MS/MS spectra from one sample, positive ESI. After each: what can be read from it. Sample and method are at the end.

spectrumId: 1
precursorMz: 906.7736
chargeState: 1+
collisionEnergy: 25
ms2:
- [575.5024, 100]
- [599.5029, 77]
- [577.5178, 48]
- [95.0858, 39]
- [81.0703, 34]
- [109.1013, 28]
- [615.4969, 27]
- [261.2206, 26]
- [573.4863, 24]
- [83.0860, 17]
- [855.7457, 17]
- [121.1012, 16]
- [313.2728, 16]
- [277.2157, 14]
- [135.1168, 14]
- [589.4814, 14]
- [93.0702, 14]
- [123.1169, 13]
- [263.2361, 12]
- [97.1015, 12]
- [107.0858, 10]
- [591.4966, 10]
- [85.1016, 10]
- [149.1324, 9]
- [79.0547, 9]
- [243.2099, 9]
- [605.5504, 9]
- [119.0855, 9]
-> C55H104NO8+; most likely C55H100O8 as [M+NH4]+. No structure assigned. Eluted at 14.4 min.
Fragment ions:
  79.0547 C6H7+
  81.0703 C6H9+
  83.0860 C6H11+
  85.1016 C6H13+
  93.0702 C7H9+
  95.0858 C7H11+
  97.1015 C7H13+
  107.0858 C8H11+
  109.1013 C8H13+
  119.0855 C9H11+
  121.1012 C9H13+
  123.1169 C9H15+
  135.1168 C10H15+
  149.1324 C11H17+
  261.2206 C18H29O+
  277.2157 C18H29O2+
  575.5024 C37H67O4+
  577.5178 C37H69O4+
  589.4814 C37H65O5+
  605.5504 C39H73O4+

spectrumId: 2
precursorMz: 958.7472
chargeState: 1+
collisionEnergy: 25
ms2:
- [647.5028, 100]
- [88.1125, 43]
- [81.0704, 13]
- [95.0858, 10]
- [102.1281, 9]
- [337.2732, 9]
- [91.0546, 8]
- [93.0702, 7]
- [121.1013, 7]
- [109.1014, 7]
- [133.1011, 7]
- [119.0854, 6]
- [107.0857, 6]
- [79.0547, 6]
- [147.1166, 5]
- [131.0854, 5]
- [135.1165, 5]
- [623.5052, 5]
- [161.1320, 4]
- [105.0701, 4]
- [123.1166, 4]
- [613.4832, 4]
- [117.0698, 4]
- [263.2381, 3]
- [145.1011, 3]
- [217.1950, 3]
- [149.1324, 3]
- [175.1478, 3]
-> Fragments with one fitting formula: 147.1166 C11H15+, 135.1165 C10H15+, 133.1011 C10H13+, 131.0854 C10H11+, 121.1013 C9H13+, 119.0854 C9H11+, 109.1014 C8H13+, 107.0857 C8H11+, 102.1281 C6H16N+, 95.0858 C7H11+, 93.0702 C7H9+, 91.0546 C7H7+, 88.1125 C5H14N+, 81.0704 C6H9+, 79.0547 C6H7+. Formula: undetermined. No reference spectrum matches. Eluted at 14.4 min.

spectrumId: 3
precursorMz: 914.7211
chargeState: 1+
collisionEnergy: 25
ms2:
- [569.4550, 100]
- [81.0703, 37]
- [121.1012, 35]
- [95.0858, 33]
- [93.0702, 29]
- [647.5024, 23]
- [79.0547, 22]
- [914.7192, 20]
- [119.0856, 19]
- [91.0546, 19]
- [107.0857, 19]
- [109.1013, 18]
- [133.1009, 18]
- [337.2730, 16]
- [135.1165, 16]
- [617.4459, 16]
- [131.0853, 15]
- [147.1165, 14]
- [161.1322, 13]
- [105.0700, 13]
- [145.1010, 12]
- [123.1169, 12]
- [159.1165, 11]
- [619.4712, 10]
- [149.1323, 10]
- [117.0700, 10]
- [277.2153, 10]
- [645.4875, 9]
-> Best ion formula, uncertain: C57H97NNaO6+. Another ion of the same compound would help confirm this. Eluted at 14.4 min.
Fragment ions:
  79.0547 C6H7+
  81.0703 C6H9+
  91.0546 C7H7+
  93.0702 C7H9+
  95.0858 C7H11+
  105.0700 C8H9+
  107.0857 C8H11+
  109.1013 C8H13+
  117.0700 C9H9+
  119.0856 C9H11+
  121.1012 C9H13+
  123.1169 C9H15+
  131.0853 C10H11+
  133.1009 C10H13+
  135.1165 C10H15+
  145.1010 C11H13+
  147.1165 C11H15+
  149.1323 C11H17+
  159.1165 C12H15+
  161.1322 C12H17+
  277.2153 C16H30NaO2+
  914.7192 C57H97NNaO6+ precursor

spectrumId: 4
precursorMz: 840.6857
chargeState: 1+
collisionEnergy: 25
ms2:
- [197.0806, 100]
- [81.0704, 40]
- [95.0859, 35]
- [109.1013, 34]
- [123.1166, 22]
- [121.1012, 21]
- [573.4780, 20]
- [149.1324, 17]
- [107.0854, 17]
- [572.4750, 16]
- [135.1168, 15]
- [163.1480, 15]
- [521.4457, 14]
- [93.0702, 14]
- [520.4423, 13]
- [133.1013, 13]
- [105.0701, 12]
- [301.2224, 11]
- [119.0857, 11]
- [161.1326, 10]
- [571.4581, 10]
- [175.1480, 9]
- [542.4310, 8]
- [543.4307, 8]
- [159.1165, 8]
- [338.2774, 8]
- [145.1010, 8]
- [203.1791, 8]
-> Fragments with one fitting formula: 163.1480 C12H19+, 161.1326 C12H17+, 159.1165 C12H15+, 149.1324 C11H17+, 145.1010 C11H13+, 135.1168 C10H15+, 133.1013 C10H13+, 123.1166 C9H15+, 121.1012 C9H13+, 119.0857 C9H11+, 109.1013 C8H13+, 107.0854 C8H11+, 105.0701 C8H9+, 95.0859 C7H11+, 93.0702 C7H9+, 81.0704 C6H9+. Formula: undetermined. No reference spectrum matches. Eluted at 14.5 min.

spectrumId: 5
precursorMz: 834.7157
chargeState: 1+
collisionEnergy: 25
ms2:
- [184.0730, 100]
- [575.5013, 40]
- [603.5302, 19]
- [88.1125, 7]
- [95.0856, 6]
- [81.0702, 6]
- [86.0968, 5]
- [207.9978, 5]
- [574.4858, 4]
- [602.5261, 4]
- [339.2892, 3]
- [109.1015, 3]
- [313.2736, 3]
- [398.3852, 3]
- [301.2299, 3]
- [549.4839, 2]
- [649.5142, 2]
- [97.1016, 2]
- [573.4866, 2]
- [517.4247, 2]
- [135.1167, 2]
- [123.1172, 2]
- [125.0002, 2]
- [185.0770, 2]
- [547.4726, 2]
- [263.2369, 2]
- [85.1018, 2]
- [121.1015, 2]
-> Fragments with one fitting formula: 95.0856 C7H11+, 88.1125 C5H14N+, 86.0968 C5H12N+, 81.0702 C6H9+. Formula: undetermined. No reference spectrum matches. Eluted at 14.5 min.

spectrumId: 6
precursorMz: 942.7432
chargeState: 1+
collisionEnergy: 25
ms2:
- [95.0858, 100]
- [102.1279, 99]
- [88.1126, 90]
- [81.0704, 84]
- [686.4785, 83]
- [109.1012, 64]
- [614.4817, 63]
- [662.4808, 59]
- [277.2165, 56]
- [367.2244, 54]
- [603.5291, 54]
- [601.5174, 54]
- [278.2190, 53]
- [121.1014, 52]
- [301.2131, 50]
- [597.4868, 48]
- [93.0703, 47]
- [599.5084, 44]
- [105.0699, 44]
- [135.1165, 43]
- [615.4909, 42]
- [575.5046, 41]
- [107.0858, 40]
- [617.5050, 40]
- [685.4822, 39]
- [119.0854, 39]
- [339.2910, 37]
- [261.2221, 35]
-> Best ion formula, uncertain: C61H98NO6+. What was isolated is the M+2 isotope of that ion. Eluted at 14.3 min.

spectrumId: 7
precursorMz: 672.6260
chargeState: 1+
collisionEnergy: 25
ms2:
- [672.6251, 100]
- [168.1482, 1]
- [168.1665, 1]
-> Composition C42H83NNaO3+; not identified further. Another ion of the same compound would help confirm this. Eluted at 14.4 min.

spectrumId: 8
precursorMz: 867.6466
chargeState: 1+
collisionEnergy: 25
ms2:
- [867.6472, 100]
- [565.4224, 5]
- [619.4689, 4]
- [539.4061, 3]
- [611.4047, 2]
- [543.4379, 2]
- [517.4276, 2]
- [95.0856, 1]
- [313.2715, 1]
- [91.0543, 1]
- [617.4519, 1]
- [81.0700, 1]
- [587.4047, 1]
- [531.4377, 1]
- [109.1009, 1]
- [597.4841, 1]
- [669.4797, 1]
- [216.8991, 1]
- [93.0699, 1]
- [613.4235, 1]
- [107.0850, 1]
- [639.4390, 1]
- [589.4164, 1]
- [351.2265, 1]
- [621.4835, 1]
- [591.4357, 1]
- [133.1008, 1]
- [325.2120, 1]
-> C55H88NaO6+; most likely C55H88O6 as [M+Na]+. No structure assigned. Likely class: Glycerolipids. This scan alone may not settle the call. Eluted at 14.3 min.
Fragment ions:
  81.0700 C6H9+
  91.0543 C7H7+
  93.0699 C7H9+
  95.0856 C7H11+
  107.0850 C8H11+
  109.1009 C8H13+
  133.1008 C10H13+
  517.4276 C33H57O4+
  531.4377 C32H60NaO4+
  539.4061 C33H56NaO4+
  543.4379 C33H60NaO4+
  565.4224 C35H58NaO4+
  597.4841 C37H66NaO4+
  613.4235 C39H58NaO4+
  619.4689 C39H64NaO4+
  639.4390 C41H60NaO4+
  867.6472 C55H88NaO6+ precursor

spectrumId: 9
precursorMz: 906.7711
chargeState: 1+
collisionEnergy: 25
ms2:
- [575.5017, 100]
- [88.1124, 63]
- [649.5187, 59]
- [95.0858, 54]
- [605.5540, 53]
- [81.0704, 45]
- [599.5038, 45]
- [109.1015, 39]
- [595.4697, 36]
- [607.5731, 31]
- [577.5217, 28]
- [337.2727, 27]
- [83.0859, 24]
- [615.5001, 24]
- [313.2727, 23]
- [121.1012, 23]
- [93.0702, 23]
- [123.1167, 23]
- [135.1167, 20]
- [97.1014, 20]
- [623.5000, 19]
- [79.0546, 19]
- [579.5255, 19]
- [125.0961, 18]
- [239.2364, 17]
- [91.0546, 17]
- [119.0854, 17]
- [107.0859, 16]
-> Best ion formula, uncertain: C55H104NO8+. Eluted at 14.2 min.
Fragment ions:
  79.0546 C6H7+
  81.0704 C6H9+
  83.0859 C6H11+
  91.0546 C7H7+
  93.0702 C7H9+
  95.0858 C7H11+
  97.1014 C7H13+
  107.0859 C8H11+
  109.1015 C8H13+
  119.0854 C9H11+
  121.1012 C9H13+
  123.1167 C9H15+
  125.0961 C8H13O+
  135.1167 C10H15+
  239.2364 C16H31O+
  577.5217 C37H69O4+
  605.5540 C39H73O4+

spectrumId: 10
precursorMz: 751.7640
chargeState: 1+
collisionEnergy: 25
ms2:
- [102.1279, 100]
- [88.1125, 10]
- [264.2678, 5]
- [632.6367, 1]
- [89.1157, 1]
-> Ranked ion formulas (unconfirmed): C48H99N2O3+, score 0.61. Top candidate: [M+H]+ of C48H98N2O3. If C48H99N2O3+: peaks explained: 102.1279 C6H16N+, 88.1125 C5H14N+. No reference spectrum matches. Eluted at 14.4 min.

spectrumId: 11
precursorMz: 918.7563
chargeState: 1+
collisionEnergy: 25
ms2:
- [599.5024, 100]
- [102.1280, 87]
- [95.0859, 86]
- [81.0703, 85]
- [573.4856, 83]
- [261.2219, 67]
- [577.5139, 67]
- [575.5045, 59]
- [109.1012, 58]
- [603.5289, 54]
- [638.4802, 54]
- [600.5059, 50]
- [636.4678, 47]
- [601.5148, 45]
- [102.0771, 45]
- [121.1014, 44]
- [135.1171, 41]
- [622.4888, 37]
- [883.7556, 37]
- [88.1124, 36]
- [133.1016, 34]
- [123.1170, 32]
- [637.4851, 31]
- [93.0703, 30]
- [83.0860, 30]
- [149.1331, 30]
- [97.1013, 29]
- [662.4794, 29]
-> Best ion formula, uncertain: C59H100NO6+. This scan alone may not settle the call. Eluted at 14.6 min.
Fragment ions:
  81.0703 C6H9+
  83.0860 C6H11+
  93.0703 C7H9+
  95.0859 C7H11+
  97.1013 C7H13+
  109.1012 C8H13+
  121.1014 C9H13+
  123.1170 C9H15+
  133.1016 C10H13+
  135.1171 C10H15+
  149.1331 C11H17+
  261.2219 C18H29O+
  575.5045 C37H67O4+
  599.5024 C39H67O4+
  637.4851 C41H65O5+
  638.4802 C40H64NO5+
  662.4794 C42H64NO5+

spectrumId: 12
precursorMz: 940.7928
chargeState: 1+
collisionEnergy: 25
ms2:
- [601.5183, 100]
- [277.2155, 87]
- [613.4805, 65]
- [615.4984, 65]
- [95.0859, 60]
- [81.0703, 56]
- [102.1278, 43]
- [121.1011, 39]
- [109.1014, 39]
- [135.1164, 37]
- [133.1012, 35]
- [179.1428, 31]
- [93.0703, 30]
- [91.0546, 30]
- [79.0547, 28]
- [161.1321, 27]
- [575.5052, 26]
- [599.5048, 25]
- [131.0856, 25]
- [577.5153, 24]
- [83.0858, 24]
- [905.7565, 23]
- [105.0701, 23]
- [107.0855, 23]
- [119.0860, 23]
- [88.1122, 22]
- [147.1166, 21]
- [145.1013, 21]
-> Best ion formula, uncertain: C59H106NO7+. Eluted at 14.3 min.
Fragment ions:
  79.0547 C6H7+
  81.0703 C6H9+
  83.0858 C6H11+
  91.0546 C7H7+
  93.0703 C7H9+
  95.0859 C7H11+
  105.0701 C8H9+
  107.0855 C8H11+
  109.1014 C8H13+
  119.0860 C9H11+
  121.1011 C9H13+
  131.0856 C10H11+
  133.1012 C10H13+
  135.1164 C10H15+
  145.1013 C11H13+
  147.1166 C11H15+
  161.1321 C12H17+
  179.1428 C12H19O+
  575.5052 C37H67O4+
  599.5048 C39H67O4+
  601.5183 C39H69O4+
  615.4984 C39H67O5+

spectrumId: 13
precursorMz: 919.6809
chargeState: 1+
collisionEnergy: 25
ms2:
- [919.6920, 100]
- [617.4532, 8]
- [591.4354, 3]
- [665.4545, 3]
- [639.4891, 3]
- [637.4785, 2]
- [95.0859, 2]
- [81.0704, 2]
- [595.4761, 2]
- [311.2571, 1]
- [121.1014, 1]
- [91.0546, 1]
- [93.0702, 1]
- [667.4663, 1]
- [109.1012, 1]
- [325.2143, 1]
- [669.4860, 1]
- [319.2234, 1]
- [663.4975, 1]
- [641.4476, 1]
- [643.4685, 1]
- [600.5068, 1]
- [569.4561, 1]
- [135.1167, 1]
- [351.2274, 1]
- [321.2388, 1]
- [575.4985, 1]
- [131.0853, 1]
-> Best ion formula, uncertain: C59H92NaO6+. The spectrum may be mixed. Eluted at 14.5 min.
Fragment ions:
  81.0704 C6H9+
  91.0546 C7H7+
  93.0702 C7H9+
  95.0859 C7H11+
  109.1012 C8H13+
  121.1014 C9H13+
  131.0853 C10H11+
  135.1167 C10H15+
  311.2571 C17H36NaO3+
  325.2143 C20H30NaO2+
  595.4761 C39H63O4+
  617.4532 C39H62NaO4+
  643.4685 C41H64NaO4+
  665.4545 C43H62NaO4+
  669.4860 C43H66NaO4+

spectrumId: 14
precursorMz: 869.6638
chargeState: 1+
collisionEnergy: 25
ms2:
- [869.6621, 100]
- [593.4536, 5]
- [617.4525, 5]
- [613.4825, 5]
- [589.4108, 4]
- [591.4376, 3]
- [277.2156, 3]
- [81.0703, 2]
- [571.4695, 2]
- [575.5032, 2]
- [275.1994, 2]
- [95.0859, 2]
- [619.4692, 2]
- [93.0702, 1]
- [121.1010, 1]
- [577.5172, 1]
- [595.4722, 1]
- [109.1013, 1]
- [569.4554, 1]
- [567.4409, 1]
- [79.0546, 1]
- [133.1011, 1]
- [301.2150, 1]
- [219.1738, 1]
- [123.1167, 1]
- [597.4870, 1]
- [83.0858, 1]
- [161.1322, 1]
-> Best ion formula, uncertain: C55H90NaO6+. Eluted at 14.5 min.
Fragment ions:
  79.0546 C6H7+
  81.0703 C6H9+
  83.0858 C6H11+
  93.0702 C7H9+
  95.0859 C7H11+
  109.1013 C8H13+
  121.1010 C9H13+
  123.1167 C9H15+
  133.1011 C10H13+
  161.1322 C12H17+
  219.1738 C15H23O+
  275.1994 C16H28NaO2+
  301.2150 C18H30NaO2+
  571.4695 C35H64NaO4+
  577.5172 C35H70NaO4+
  591.4376 C37H60NaO4+
  593.4536 C37H62NaO4+
  617.4525 C39H62NaO4+
  619.4692 C39H64NaO4+
  869.6621 C55H90NaO6+ precursor

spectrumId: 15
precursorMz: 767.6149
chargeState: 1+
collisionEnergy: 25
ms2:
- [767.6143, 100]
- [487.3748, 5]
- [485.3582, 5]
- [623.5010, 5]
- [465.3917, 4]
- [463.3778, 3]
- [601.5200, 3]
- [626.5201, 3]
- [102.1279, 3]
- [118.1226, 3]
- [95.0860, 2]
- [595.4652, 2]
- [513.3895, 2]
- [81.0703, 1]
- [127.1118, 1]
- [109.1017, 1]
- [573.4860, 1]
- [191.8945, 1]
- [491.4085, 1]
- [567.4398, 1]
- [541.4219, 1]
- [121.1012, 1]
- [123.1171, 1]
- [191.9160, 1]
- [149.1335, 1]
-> C47H84NaO6+; most likely C47H84O6 as [M+Na]+. No structure assigned. Eluted at 14.4 min.
Fragment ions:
  81.0703 C6H9+
  95.0860 C7H11+
  109.1017 C8H13+
  121.1012 C9H13+
  123.1171 C9H15+
  127.1118 C8H15O+
  149.1335 C11H17+
  465.3917 C27H54NaO4+
  487.3748 C29H52NaO4+
  541.4219 C33H58NaO4+
  567.4398 C35H60NaO4+
  573.4860 C35H66NaO4+
  623.5010 C39H68NaO4+
  767.6143 C47H84NaO6+ precursor

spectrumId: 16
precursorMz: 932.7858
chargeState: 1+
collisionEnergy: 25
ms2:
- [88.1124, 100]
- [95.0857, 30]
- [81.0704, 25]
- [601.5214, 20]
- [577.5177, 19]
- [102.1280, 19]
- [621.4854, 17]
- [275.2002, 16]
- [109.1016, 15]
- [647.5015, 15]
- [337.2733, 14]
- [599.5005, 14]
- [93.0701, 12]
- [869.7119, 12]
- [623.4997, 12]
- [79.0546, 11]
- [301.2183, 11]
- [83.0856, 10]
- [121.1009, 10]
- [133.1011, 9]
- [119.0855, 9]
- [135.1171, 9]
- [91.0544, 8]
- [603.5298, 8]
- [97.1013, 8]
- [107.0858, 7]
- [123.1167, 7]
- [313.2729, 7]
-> Fragments with one fitting formula: 135.1171 C10H15+, 133.1011 C10H13+, 123.1167 C9H15+, 121.1009 C9H13+, 119.0855 C9H11+, 109.1016 C8H13+, 107.0858 C8H11+, 102.1280 C6H16N+, 97.1013 C7H13+, 95.0857 C7H11+, 93.0701 C7H9+, 91.0544 C7H7+, 88.1124 C5H14N+, 83.0856 C6H11+, 81.0704 C6H9+, 79.0546 C6H7+. Formula: undetermined. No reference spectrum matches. Eluted at 14.2 min.

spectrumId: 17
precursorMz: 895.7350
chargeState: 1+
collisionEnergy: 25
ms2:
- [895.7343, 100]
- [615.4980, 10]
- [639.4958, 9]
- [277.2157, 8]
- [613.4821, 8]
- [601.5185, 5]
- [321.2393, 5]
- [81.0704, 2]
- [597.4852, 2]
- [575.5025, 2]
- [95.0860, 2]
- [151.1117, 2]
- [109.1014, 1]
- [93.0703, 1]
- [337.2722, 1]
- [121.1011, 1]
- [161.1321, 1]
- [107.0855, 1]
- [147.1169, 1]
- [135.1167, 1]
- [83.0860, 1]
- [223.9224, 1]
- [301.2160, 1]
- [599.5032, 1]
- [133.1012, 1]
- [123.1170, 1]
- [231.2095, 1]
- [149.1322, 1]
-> Best ion formula, uncertain: C55H100NaO7+. Eluted at 14.4 min.
Fragment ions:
  81.0704 C6H9+
  83.0860 C6H11+
  93.0703 C7H9+
  95.0860 C7H11+
  107.0855 C8H11+
  109.1014 C8H13+
  121.1011 C9H13+
  123.1170 C9H15+
  133.1012 C10H13+
  135.1167 C10H15+
  147.1169 C11H15+
  149.1322 C11H17+
  151.1117 C10H15O+
  161.1321 C12H17+
  301.2160 C20H29O2+
  321.2393 C18H34NaO3+
  337.2722 C19H38NaO3+
  597.4852 C37H66NaO4+
  639.4958 C39H68NaO5+
  895.7343 C55H100NaO7+ precursor

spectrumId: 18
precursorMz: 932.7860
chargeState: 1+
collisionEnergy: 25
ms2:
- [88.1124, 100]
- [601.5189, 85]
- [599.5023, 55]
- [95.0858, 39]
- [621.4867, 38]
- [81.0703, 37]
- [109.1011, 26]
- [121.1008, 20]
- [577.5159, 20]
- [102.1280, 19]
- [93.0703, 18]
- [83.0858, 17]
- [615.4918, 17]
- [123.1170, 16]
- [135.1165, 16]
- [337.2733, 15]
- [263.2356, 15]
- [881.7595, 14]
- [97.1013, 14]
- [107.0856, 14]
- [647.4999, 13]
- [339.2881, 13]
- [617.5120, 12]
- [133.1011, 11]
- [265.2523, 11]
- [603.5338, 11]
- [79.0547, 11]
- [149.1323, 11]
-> Fragments with one fitting formula: 149.1323 C11H17+, 135.1165 C10H15+, 133.1011 C10H13+, 123.1170 C9H15+, 121.1008 C9H13+, 109.1011 C8H13+, 107.0856 C8H11+, 102.1280 C6H16N+, 97.1013 C7H13+, 95.0858 C7H11+, 93.0703 C7H9+, 88.1124 C5H14N+, 83.0858 C6H11+, 81.0703 C6H9+, 79.0547 C6H7+. Formula: undetermined. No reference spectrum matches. Eluted at 14.3 min.

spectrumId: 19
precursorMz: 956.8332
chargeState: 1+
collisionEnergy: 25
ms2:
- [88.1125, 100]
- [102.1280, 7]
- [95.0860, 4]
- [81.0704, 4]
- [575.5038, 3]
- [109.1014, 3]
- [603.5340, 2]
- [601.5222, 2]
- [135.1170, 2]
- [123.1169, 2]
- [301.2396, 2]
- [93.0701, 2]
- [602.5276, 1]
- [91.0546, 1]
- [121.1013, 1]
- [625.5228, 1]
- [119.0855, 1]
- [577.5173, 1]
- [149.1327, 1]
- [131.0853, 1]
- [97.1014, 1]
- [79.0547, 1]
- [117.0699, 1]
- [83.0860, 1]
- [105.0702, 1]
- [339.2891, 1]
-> Fragments with one fitting formula: 102.1280 C6H16N+, 88.1125 C5H14N+. Formula: undetermined. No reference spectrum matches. Eluted at 14.4 min.

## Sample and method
Species: Mus musculus
Acquired on: Thermo Q Exactive Plus Orbitrap
Study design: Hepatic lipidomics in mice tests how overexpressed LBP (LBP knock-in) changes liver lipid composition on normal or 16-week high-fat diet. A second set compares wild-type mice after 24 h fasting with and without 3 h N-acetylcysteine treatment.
Genotype: wild type
Time: 3 h NAC
Material: liver
Method: positive mode, reversed phase C18
Treatment: 24 h fasting then N-acetylcysteine
Dataset: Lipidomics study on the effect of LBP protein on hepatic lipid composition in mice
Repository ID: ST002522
